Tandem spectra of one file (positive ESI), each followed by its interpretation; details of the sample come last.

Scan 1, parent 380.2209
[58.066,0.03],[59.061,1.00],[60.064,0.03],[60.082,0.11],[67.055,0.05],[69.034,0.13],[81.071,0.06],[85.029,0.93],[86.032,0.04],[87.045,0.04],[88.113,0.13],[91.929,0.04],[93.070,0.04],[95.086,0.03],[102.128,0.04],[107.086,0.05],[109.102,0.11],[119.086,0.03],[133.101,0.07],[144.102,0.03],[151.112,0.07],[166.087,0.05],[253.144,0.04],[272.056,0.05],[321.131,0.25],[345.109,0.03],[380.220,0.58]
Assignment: Low-mass fragments fit 133.101 C10H13+, 109.102 C8H13+, 107.086 C8H11+, 88.113 C5H14N+, 85.029 C4H5O2+, 81.071 C6H9+, 69.034 C4H5O+, 67.055 C5H7+, 60.082 C3H10N+, 59.061 C2H7N2+. Tentative formulas, best first: C16H34N3O5S+, score 0.12. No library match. Eluted at 114 s.

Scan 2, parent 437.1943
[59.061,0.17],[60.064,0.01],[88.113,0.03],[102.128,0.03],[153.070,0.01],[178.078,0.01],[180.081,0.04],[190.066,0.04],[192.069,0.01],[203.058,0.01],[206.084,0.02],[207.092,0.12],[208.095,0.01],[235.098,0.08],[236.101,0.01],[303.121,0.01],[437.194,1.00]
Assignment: Low-mass fragments fit 102.128 C6H16N+, 88.113 C5H14N+, 59.061 C2H7N2+. No confident formula. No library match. Eluted at 116 s.

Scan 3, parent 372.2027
[59.061,0.43],[71.086,0.06] [C5H11+],[74.097,0.05],[81.071,0.07] [C6H9+],[85.029,0.07] [C4H5O2+],[88.113,1.00],[95.013,0.05] [C5H3O2+],[95.050,0.08] [C6H7O+],[95.086,0.05] [C7H11+],[101.060,0.05] [C5H9O2+],[102.128,0.15],[111.044,0.06] [C6H7O2+],[111.081,0.06] [C7H11O+],[127.076,0.05] [C7H11O2+],[129.055,0.08] [C6H9O3+],[137.096,0.27] [C9H13O+],[141.018,0.28] [C6H5O4+],[147.081,0.16] [C10H11O+],[148.084,0.05],[153.091,0.05] [C9H13O2+],[171.101,0.07] [C9H15O3+],[179.143,0.25] [C12H19O+],[185.097,0.05] [C13H13O+],[191.143,0.07] [C13H19O+],[194.066,0.25] [C6H12NO6+],[319.153,0.05] [C18H23O5+ (loss of 2 H2O + NH3)],[340.095,0.06],[341.101,0.04]
Assignment: Tentative composition C18H30NO7+. (p = 0.68). Eluted at 116 s.

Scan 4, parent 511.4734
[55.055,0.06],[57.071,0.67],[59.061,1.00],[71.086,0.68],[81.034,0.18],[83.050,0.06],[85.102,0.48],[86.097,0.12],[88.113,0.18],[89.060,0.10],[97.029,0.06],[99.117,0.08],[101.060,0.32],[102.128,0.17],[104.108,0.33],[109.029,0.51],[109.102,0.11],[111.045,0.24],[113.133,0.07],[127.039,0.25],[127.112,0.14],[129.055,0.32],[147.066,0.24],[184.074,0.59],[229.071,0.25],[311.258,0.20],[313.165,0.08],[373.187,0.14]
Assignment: Low-mass fragments fit 113.133 C8H17+, 109.102 C8H13+, 104.108 C5H14NO+, 102.128 C6H16N+, 99.117 C7H15+, 89.060 C4H9O2+, 88.113 C5H14N+, 86.097 C5H12N+, 85.102 C6H13+, 81.034 C5H5O+, 71.086 C5H11+, 59.061 C2H7N2+, 57.071 C4H9+, 55.055 C4H7+. No confident formula. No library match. Eluted at 116 s.

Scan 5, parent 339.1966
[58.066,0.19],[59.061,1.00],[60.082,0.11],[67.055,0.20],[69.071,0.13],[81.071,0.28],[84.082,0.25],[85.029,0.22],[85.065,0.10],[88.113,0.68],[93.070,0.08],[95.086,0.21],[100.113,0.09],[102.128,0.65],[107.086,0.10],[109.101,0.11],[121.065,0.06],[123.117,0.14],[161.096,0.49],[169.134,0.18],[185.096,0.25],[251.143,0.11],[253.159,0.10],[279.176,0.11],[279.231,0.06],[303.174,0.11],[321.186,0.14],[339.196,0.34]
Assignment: Losses from the precursor: H2O to 321.186, C2H4O2 to 279.176. Low-mass fragments fit 123.117 C9H15+, 109.101 C8H13+, 107.086 C8H11+, 102.128 C6H16N+, 100.113 C6H14N+, 95.086 C7H11+, 93.070 C7H9+, 88.113 C5H14N+, 85.029 C4H5O2+, 84.082 C5H10N+, 81.071 C6H9+, 69.071 C5H9+, 67.055 C5H7+, 60.082 C3H10N+, 59.061 C2H7N2+, 58.066 C3H8N+. No confident formula. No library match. Eluted at 117 s.

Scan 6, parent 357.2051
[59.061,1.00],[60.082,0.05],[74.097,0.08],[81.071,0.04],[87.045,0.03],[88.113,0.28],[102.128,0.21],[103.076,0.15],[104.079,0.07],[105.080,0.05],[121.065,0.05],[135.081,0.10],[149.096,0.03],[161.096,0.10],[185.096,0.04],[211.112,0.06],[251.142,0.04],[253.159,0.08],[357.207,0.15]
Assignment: Tentative composition C22H29O4+. A better scan would help confirm this. Some main peaks are unassigned, so the spectrum may be mixed. Eluted at 117 s.

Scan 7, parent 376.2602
[57.071,0.13] [C4H9+],[59.061,0.29] [C2H7N2+],[69.034,0.06] [C4H5O+],[85.029,0.09] [C4H5O2+],[88.113,0.46] [C5H14N+],[102.128,0.03] [C6H16N+],[113.060,0.08] [C6H9O2+],[116.071,0.04] [C5H10NO2+],[121.065,0.03] [C8H9O+],[135.081,0.09] [C9H11O+],[161.096,0.06] [C11H13O+],[164.071,0.04] [C9H10NO2+],[185.097,0.06] [C13H13O+],[187.112,0.03] [C13H15O+],[199.022,0.04],[209.129,0.09] [C11H17N2O2+],[218.130,0.04] [C12H16N3O+],[224.092,0.08],[228.124,0.03],[275.175,0.06] [C16H23N2O2+],[281.190,0.03],[292.203,0.08] [C16H26N3O2+ (loss of C5H8O)],[293.185,0.06],[302.187,0.14] [C17H24N3O2+ (loss of C4H10O)],[317.186,0.03] [C18H25N2O3+ (loss of C3H9N)],[357.205,0.04],[358.210,0.03],[376.260,1.00] [C21H34N3O3+ precursor]
Assignment: [M+H]+ of C21H33N3O3; best candidate, uncertain: CC(C)(C)C(=O)Nc1cc(NC(=O)C(C)(C)C)cc(NC(=O)C(C)(C)C)c1. Class: Benzene and substituted derivatives. (p = 0.59). Eluted at 118 s.
Candidates for C21H33N3O3 [M+H]+, with the chance of each: CC(C)(C)C(=O)Nc1cc(NC(=O)C(C)(C)C)cc(NC(=O)C(C)(C)C)c1 0.59; CC(C)(C)C(=O)Nc1cccc(NC(=O)C(C)(C)C)c1NC(=O)C(C)(C)C 0.04; N-[3,5-bis(2-methylbutanoylamino)phenyl]-2-methylbutanamide, CCC(C)C(=O)Nc1cc(NC(=O)C(C)CC)cc(NC(=O)C(C)CC)c1 0.04; CC(C)CC(=O)Nc1cc(NC(=O)C(C)(C)C)cc(NC(=O)C(C)(C)C)c1 0.03; something else 0.30

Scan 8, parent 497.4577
[55.055,0.05] [C4H7+],[57.071,0.42] [C4H9+],[59.061,1.00],[71.086,0.52] [C5H11+],[81.034,0.05] [C5H5O+],[83.050,0.08] [C5H7O+],[83.061,0.11],[85.102,0.42] [C6H13+],[88.113,0.32],[89.060,0.07],[99.117,0.06] [C7H15+],[101.060,0.22] [C5H9O2+],[102.128,0.13],[109.029,0.10] [C6H5O2+],[111.045,0.18] [C6H7O2+],[113.133,0.04] [C8H17+],[127.039,0.07] [C6H7O3+],[129.055,0.24] [C6H9O3+],[147.065,0.21] [C6H11O4+],[229.072,0.06],[297.241,0.08],[311.258,0.07] [C19H35O3+],[437.194,0.21],[438.196,0.05]
Assignment: The ion is C31H61O4+. A better scan would help confirm this. (p = 0.94). Eluted at 118 s.

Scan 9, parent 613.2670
[59.061,0.83] [C2H7N2+],[88.113,0.15] [C5H14N+],[89.060,0.05],[91.058,0.14],[91.933,0.10],[102.128,0.20] [C6H16N+],[104.107,0.06] [C5H14NO+],[133.086,0.12],[184.074,0.11],[225.103,0.15] [C14H13N2O+],[238.110,0.04],[251.119,0.04],[253.097,0.55] [C15H13N2O2+],[267.112,0.04],[295.108,0.70] [C17H15N2O3+],[296.113,0.06],[297.124,0.41] [C17H17N2O3+],[321.131,0.04],[328.142,0.04] [C15H22NO7+],[356.069,0.04],[357.065,0.04],[402.183,0.07] [C24H24N3O3+],[463.212,0.38],[522.224,0.04],[537.252,0.12] [C32H33N4O4+ (loss of C2H4O3)],[581.240,1.00] [C33H33N4O6+ (loss of CH4O)],[582.243,0.28],[613.268,0.14] [C34H37N4O7+ precursor]
Assignment: Likely formula C34H36N4O7 ([M+H]+, ion C34H37N4O7+). (p = 0.77). Eluted at 118 s.

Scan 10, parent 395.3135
[59.061,1.00] [C2H7N2+],[88.113,0.05] [C5H14N+],[377.263,0.41],[378.266,0.13]
Assignment: Tentative composition C19H43N2O6+. Another ion of the same compound would help confirm this. (p = 0.60). Eluted at 118 s.

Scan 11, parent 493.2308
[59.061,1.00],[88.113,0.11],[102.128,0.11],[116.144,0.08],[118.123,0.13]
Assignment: Low-mass fragments fit 118.123 C6H16NO+, 116.144 C7H18N+, 102.128 C6H16N+, 88.113 C5H14N+, 59.061 C2H7N2+. No confident formula. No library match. Eluted at 118 s.

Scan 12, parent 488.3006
[59.061,0.21],[73.077,0.05],[74.097,1.00] [C4H12N+],[88.113,0.06] [C5H14N+],[119.086,0.21] [C9H11+],[135.081,0.04]
Assignment: [M+Na]+ of C26H43NO6; best candidate, uncertain: glycocholic acid, CC(CCC(=O)NCC(=O)O)C1CCC2C3C(O)CC4CC(O)CCC4(C)C3CC(O)C12C. Another ion of the same compound would help confirm this. (p = 0.52). Eluted at 119 s.

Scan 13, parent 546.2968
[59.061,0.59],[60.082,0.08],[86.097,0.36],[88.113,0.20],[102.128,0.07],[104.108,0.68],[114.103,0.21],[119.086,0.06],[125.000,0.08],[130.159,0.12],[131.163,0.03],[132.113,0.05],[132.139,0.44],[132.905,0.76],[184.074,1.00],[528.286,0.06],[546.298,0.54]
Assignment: Low-mass fragments fit 132.139 C7H18NO+, 130.159 C8H20N+, 119.086 C9H11+, 104.108 C5H14NO+, 102.128 C6H16N+, 88.113 C5H14N+, 86.097 C5H12N+, 60.082 C3H10N+, 59.061 C2H7N2+. No confident formula. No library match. Eluted at 119 s.

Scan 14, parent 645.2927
[59.061,0.10] [C2H7N2+],[89.060,0.07],[91.931,0.11],[184.073,0.09],[194.082,0.05] [C10H12NO3+],[210.113,0.08] [C11H16NO3+],[225.102,0.10] [C14H13N2O+],[251.118,0.06] [C16H15N2O+],[253.097,0.41] [C15H13N2O2+],[295.108,0.50] [C17H15N2O3+],[296.111,0.08],[297.124,0.49] [C17H17N2O3+],[298.127,0.06],[301.156,0.13] [C17H21N2O3+],[344.176,0.18] [C22H22N3O+],[402.183,0.06] [C24H24N3O3+],[462.204,0.27] [C26H28N3O5+],[463.212,0.22],[492.214,0.06] [C27H30N3O6+],[494.230,0.42] [C27H32N3O6+],[495.233,0.09],[522.229,0.12],[537.250,0.10],[538.250,0.06],[581.241,1.00] [C33H33N4O6+ (loss of C2H8O2)],[582.243,0.25],[613.266,0.24] [C34H37N4O7+ (loss of CH4O)],[614.270,0.08]
Assignment: Likely formula C35H40N4O8 ([M+H]+, ion C35H41N4O8+). (p = 0.75). Eluted at 120 s.
Candidates for C35H40N4O8 [M+H]+, with the chance of each: C=CC1=C(C)C(=C(OC)c2[nH]c(C(OC)c3[nH]c(C=C4NC(=O)C(C)=C4C=C)c(C)c3CCC(=O)O)c(CCC(=O)O)c2C)NC1=O 0.19; something else 0.81

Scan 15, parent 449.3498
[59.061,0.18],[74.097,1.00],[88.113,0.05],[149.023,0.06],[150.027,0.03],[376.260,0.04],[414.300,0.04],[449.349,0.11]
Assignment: Low-mass fragments fit 88.113 C5H14N+, 74.097 C4H12N+, 59.061 C2H7N2+. Tentative formulas, best first: C25H45N4O3+, score 0.24. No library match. Eluted at 120 s.

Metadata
Sample origin: Homo sapiens
MS platform: Q-Exactive
Preparation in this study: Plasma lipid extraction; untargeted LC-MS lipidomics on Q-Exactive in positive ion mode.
Method: positive mode LC-MS, Q-Exactive
Material: plasma
Clinical group: early-stage lung cancer
Data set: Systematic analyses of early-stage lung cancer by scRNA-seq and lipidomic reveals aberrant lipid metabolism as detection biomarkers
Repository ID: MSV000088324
